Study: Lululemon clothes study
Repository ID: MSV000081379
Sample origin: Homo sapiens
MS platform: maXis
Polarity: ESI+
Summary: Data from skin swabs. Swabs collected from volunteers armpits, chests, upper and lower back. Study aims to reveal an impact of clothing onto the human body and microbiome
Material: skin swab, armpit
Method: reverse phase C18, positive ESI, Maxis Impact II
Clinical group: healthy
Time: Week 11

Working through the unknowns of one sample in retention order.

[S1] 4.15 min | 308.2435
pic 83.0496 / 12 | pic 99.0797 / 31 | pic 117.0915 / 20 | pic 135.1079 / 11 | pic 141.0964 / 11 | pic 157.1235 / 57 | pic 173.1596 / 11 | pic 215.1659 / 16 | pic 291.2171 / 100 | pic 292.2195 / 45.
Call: C15H34NO5+; most likely C15H30O5 as [M+NH4]+. No structure assigned. A better scan would help confirm this. Estimated probability 0.85.
Possible structures for C15H30O5 [M+NH4]+ (probability): C=CCOCC(C)OCC(C)OCC(C)OCC(C)O: 13%; none of these: 87%
Peak assignments: 83.0496 C5H7O+; 99.0797 C6H11O+; 117.0915 C6H13O2+; 157.1235 C9H17O2+; 215.1659 C12H23O3+ (C3H11NO2 lost); 291.2171 C15H31O5+ (NH3 lost)

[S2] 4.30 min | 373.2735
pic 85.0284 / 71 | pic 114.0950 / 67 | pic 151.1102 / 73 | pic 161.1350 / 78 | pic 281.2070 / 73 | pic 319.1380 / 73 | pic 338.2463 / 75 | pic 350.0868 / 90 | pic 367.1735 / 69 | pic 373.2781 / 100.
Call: Best ion formula, uncertain: C24H37O3+. Much of the strong signal is not assigned to this ion.

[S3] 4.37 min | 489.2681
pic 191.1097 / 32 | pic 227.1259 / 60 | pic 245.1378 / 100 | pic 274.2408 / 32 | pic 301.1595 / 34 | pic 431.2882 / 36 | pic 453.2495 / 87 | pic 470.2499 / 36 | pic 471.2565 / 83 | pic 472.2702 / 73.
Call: The ion at 245.1378 would be the monomer if this is a proton-bound dimer. Losses from the precursor: H2O to 471.2565, 2 H2O to 453.2495.

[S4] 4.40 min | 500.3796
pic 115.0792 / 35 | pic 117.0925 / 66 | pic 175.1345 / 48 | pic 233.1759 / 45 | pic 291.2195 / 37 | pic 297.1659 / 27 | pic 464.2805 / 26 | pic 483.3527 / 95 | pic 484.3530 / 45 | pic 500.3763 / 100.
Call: Best ion formula, uncertain: C24H54NO9+.

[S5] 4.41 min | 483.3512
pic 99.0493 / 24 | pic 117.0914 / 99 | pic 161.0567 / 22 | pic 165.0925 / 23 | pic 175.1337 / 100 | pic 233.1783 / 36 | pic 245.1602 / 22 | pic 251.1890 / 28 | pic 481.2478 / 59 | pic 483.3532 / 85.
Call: Composition C24H51O9+; not identified further. A better scan would help confirm this.

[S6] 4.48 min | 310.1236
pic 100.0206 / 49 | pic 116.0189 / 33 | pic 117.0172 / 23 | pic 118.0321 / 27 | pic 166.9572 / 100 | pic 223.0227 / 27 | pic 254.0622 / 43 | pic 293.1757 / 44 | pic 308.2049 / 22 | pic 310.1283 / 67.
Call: Losses from the precursor: C4H8 to 254.0622.

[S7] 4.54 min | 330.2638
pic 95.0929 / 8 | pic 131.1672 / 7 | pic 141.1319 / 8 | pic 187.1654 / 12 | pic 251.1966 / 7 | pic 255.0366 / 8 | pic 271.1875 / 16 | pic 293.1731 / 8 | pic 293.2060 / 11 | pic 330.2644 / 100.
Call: Best ion formula, uncertain: C18H36NO4+. A better scan would help confirm this.

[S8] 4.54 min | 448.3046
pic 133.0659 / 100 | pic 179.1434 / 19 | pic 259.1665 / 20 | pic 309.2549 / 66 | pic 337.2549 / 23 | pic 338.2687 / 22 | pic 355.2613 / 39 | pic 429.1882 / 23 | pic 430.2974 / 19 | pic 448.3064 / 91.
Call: Best ion formula, uncertain: C26H42NO5+. Estimated probability 0.81.
Peak assignments: 133.0659 C9H9O+; 179.1434 C12H19O+; 259.1665 C17H23O2+; 309.2549 C23H33+; 337.2549 C24H33O+; 338.2687 C20H36NO3+; 355.2613 C24H35O2+ (C2H7NO3 lost); 430.2974 C26H40NO4+ (H2O lost); 448.3064 precursor

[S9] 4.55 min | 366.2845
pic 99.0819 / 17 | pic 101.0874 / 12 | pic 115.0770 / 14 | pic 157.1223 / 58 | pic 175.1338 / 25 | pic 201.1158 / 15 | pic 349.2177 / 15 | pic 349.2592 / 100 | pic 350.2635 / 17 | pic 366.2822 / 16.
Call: C18H40NO6+; most likely C18H36O6 as [M+NH4]+. No structure assigned. A better scan would help confirm this. Estimated probability 0.91.
Possible structures for C18H36O6 [M+NH4]+ (probability): CC1COC(C)COC(C)COC(C)COC(C)COC(C)CO1: 8%; 1,5,9,13,17,21-hexaoxacyclotetracosane, C1COCCCOCCCOCCCOCCCOCCCOC1: 4%; C=CCOCC(C)OCC(C)OCC(C)OCC(C)OCC(C)O: 3%; none of these: 85%
Peak assignments: 99.0819 C6H11O+; 115.0770 C6H11O2+; 157.1223 C9H17O2+; 175.1338 C9H19O3+; 349.2592 C18H37O6+ (NH3 lost); 366.2822 precursor

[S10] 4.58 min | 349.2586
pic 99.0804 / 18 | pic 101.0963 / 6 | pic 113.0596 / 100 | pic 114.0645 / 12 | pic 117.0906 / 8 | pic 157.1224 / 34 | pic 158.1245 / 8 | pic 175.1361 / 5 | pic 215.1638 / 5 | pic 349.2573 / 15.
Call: Best ion formula, uncertain: C18H37O6+. A better scan would help confirm this. Estimated probability 0.86.
Peak assignments: 99.0804 C6H11O+; 101.0963 C6H13O+; 113.0596 C6H9O2+; 117.0906 C6H13O2+; 157.1224 C9H17O2+; 215.1638 C12H23O3+; 349.2573 precursor

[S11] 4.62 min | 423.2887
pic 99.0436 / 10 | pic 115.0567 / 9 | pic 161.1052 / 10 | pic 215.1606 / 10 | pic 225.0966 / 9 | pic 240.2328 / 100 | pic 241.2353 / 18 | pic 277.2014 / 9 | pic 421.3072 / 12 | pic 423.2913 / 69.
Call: [M+H]+ of C20H42N2O5S; probably CCCCCCCCCCCC(=O)NCCC[N+](C)(C)CC(O)CS(=O)(=O)[O-] or a near isomer. Estimated probability 0.73.
Possible structures for C20H42N2O5S [M+H]+ (probability): CCCCCCCCCCCC(=O)NCCC[N+](C)(C)CC(O)CS(=O)(=O)[O-]: 73%; none of these: 27%
Peak assignments: 99.0436 C5H7O2+; 115.0567 C6H11S+; 225.0966 C12H17O2S+; 240.2328 C15H30NO+; 423.2913 precursor

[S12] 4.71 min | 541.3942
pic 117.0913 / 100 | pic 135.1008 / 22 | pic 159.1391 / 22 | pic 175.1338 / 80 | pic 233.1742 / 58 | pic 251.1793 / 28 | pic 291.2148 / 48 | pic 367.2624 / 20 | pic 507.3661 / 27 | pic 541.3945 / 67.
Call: Likely PPG (9), CC(O)COC(C)COC(C)COC(C)COC(C)COC(C)COC(C)COC(C)COC(C)CO (C27H56O10, [M+H]+).

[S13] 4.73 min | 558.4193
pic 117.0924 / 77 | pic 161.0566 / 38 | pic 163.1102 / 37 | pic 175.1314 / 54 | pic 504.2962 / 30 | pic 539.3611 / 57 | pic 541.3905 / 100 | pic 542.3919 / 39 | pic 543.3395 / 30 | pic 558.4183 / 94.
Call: Best ion formula, uncertain: C27H60NO10+. This ion alone may not settle the call.

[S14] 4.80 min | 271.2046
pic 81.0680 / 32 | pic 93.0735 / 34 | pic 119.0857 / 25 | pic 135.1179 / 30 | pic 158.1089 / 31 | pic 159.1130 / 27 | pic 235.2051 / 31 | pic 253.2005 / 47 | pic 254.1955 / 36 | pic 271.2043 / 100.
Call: Best ion formula, uncertain: C19H27O+. Much of the strong signal is not assigned to this ion.

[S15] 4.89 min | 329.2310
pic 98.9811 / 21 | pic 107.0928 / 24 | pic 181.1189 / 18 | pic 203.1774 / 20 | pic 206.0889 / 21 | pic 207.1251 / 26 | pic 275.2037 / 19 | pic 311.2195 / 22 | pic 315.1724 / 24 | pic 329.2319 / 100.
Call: Best ion formula, uncertain: C18H33O5+. This ion alone may not settle the call. Much of the strong signal is not assigned to this ion.

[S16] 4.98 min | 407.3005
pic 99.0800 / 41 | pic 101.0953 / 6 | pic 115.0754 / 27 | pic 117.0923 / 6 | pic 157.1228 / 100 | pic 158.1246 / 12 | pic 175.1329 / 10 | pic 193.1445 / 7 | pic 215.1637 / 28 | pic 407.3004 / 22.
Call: C21H43O7+; most likely C21H42O7 as [M+H]+. No structure assigned. Class: Organooxygen compounds. Estimated probability 0.89.
Possible structures for C21H42O7 [M+H]+ (probability): C=CCOCC(C)OCC(C)OCC(C)OCC(C)OCC(C)OCC(C)O: 45%; none of these: 55%
Peak assignments: 99.0800 C6H11O+; 101.0953 C6H13O+; 115.0754 C6H11O2+; 117.0923 C6H13O2+; 157.1228 C9H17O2+; 175.1329 C9H19O3+; 193.1445 C9H21O4+; 215.1637 C12H23O3+; 407.3004 precursor

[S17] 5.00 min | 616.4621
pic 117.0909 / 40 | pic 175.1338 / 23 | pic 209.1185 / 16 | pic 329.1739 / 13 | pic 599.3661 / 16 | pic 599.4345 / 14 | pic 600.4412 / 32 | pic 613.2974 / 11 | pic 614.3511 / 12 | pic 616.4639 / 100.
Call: Best ion formula, uncertain: C30H66NO11+. A better scan would help confirm this.

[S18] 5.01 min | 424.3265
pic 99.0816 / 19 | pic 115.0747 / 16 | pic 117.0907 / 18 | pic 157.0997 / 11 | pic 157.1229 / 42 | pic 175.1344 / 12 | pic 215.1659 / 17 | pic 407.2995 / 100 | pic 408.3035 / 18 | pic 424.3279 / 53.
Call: C21H46NO7+; most likely C21H42O7 as [M+NH4]+. No structure assigned. Estimated probability 0.87.
Possible structures for C21H42O7 [M+NH4]+ (probability): C=CCOCC(C)OCC(C)OCC(C)OCC(C)OCC(C)OCC(C)O: 48%; 1,5,9,13,17,21,25-heptaoxacyclooctacosane, C1COCCCOCCCOCCCOCCCOCCCOCCCOC1: 3%; none of these: 49%
Peak assignments: 99.0816 C6H11O+; 115.0747 C6H11O2+; 117.0907 C6H13O2+; 157.0997 C12H13+; 157.1229 C9H17O2+; 175.1344 C9H19O3+; 215.1659 C12H23O3+; 407.2995 C21H43O7+ (NH3 lost); 424.3279 precursor

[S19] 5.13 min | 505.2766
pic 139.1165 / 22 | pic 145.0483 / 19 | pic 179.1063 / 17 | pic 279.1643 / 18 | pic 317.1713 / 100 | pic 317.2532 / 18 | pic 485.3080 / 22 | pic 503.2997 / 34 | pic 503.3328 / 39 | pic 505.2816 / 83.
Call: No annotation.

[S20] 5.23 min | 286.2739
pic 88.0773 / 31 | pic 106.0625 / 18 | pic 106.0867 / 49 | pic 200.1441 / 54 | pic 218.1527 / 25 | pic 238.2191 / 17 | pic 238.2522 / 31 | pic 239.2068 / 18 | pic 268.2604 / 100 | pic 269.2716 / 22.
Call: Best ion formula, uncertain: C17H36NO2+.

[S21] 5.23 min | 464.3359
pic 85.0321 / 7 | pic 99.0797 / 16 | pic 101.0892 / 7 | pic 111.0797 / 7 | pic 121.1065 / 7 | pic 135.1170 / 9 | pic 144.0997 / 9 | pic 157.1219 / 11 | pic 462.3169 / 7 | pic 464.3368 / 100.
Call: Best ion formula, uncertain: C27H46NO5+.

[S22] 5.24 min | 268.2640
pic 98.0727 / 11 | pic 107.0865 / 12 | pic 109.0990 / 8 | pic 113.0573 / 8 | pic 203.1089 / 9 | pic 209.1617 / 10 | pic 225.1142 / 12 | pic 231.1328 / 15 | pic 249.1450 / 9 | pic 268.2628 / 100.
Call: Best ion formula, uncertain: C17H34NO+. This ion alone may not settle the call.

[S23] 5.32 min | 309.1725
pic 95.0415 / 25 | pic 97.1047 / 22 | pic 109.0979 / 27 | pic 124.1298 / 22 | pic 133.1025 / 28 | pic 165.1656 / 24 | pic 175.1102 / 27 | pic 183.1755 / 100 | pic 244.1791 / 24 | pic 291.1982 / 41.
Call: Best ion formula, uncertain: C14H29O5S+. Much of the strong signal is not assigned to this ion.

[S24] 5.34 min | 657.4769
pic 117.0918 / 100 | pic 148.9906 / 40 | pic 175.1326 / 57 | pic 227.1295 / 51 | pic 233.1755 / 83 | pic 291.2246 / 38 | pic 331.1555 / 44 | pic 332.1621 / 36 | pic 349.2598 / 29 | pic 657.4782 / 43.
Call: Composition C33H69O12+; not identified further. A better scan would help confirm this.

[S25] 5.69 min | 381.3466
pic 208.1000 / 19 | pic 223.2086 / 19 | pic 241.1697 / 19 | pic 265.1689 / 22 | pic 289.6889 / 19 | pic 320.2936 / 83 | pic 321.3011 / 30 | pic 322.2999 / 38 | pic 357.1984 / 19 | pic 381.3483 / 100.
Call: Best ion formula, uncertain: C23H45N2O2+. A better scan would help confirm this. Much of the strong signal is not assigned to this ion.

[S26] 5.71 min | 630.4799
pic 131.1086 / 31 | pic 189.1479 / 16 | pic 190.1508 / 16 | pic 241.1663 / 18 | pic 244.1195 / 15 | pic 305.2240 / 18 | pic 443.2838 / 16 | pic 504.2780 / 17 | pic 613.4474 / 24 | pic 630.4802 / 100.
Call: Best ion formula, uncertain: C31H68NO11+. This ion alone may not settle the call.

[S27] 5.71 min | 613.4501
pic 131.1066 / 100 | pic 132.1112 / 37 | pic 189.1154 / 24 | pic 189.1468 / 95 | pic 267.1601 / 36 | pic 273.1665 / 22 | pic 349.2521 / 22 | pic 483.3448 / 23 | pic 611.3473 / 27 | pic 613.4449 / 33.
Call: Best ion formula, uncertain: C31H65O11+. A better scan would help confirm this.

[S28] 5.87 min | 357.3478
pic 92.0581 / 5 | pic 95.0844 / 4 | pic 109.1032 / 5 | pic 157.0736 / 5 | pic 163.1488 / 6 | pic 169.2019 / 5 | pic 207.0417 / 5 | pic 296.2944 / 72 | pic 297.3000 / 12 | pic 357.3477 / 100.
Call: Composition C21H45N2O2+; not identified further. A better scan would help confirm this. Estimated probability 0.96.
Possible structures for C21H44N2O2 [M+H]+ (probability): 3-(hexadecanoylamino)-N,N-dimethylpropan-1-amine oxide, CCCCCCCCCCCCCCCC(=O)NCCC[N+](C)(C)[O-]: 10%; N-[3-(2-hydroxyethylamino)propyl]hexadecanamide, CCCCCCCCCCCCCCCC(=O)NCCCNCCO: 6%; N-[2-(2-hydroxyethylamino)ethyl]heptadecanamide, CCCCCCCCCCCCCCCCC(=O)NCCNCCO: 6%; none of these: 78%
Peak assignments: 95.0844 C7H11+; 163.1488 C12H19+; 296.2944 C19H38NO+ (C2H7NO lost); 357.3477 precursor

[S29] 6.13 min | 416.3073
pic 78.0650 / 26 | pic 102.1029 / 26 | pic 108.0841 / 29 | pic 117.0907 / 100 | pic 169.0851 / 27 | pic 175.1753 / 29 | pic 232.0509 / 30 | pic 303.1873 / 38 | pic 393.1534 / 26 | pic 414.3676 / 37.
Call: By mass alone: 102.1029 C4H12N3+.

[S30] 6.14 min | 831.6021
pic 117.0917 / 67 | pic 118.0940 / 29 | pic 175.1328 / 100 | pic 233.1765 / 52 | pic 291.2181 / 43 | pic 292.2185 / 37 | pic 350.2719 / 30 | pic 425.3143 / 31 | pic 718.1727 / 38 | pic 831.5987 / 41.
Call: Likely CC(O)COC(C)COC(C)COC(C)COC(C)COC(C)COC(C)COC(C)COC(C)COC(C)COC(C)COC(C)COC(C)COC(C)CO (C42H86O15, [M+H]+). Class: Organooxygen compounds. A better scan would help confirm this. Estimated probability 0.71.
Possible structures for C42H86O15 [M+H]+ (probability): CC(O)COC(C)COC(C)COC(C)COC(C)COC(C)COC(C)COC(C)COC(C)COC(C)COC(C)COC(C)COC(C)COC(C)CO: 71%; none of these: 29%
Peak assignments: 117.0917 C6H13O2+; 175.1328 C9H19O3+; 233.1765 C12H25O4+; 291.2181 C15H31O5+; 425.3143 C21H45O8+; 831.5987 precursor
